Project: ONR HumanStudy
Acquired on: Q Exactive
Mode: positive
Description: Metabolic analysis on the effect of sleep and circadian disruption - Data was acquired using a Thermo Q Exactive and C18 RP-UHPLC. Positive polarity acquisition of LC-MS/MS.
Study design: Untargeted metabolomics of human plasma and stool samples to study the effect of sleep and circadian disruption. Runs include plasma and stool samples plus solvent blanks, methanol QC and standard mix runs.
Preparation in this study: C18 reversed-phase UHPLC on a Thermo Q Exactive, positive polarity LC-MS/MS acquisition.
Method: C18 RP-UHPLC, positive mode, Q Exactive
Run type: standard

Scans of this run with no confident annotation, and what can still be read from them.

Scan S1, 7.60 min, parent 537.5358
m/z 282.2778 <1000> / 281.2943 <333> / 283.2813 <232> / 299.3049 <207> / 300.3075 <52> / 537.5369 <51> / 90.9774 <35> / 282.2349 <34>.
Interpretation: Ion formula C34H69N2O2+; adduct and structure open.

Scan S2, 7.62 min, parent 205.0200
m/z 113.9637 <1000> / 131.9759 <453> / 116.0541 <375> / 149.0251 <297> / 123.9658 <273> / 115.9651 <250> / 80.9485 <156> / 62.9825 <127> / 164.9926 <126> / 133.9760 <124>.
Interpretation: Likely inorganic or metal-containing ion. This scan alone may not settle the call.

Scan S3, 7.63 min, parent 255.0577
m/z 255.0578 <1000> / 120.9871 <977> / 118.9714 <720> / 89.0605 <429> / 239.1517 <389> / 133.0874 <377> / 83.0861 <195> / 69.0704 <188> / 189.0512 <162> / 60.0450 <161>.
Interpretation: No confident formula. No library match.

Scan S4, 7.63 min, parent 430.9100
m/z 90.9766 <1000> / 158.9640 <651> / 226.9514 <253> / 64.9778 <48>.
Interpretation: Likely inorganic or metal-containing ion.

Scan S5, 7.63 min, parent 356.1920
m/z 73.0286 <1000> <C3H5O2+> / 89.0596 <618> <C4H9O2+> / 283.1742 <495> <C12H27O7+ loss of C2H3NO2> / 133.0875 <434> / 315.1972 <343> / 90.9771 <165> / 177.1146 <143> <C11H15NO+•> / 80.9486 <130> / 72.0563 <114> / 340.1717 <97>.
Interpretation: Best ion formula, uncertain: C14H30NO9+.
Candidates for C14H26O9 [M+NH4]+, with the chance of each: 0.09 O=COCCOCCOCCOCCOCCOCCOC=O (in silico); 0.04 O=C(O)CCOCCOCCOCCOCCOCCC(=O)O; 0.87 other

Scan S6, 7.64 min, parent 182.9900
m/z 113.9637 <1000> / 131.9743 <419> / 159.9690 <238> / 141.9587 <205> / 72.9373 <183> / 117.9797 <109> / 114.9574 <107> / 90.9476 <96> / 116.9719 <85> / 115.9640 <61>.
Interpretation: Likely inorganic or metal-containing ion.

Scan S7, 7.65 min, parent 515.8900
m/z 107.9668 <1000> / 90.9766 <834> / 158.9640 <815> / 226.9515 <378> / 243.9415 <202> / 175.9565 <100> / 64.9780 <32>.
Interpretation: Likely inorganic or metal-containing ion.

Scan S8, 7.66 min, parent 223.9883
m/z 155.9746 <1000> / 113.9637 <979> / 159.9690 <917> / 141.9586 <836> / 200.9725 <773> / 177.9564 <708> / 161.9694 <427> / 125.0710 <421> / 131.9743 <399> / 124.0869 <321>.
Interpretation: Likely inorganic or metal-containing ion.
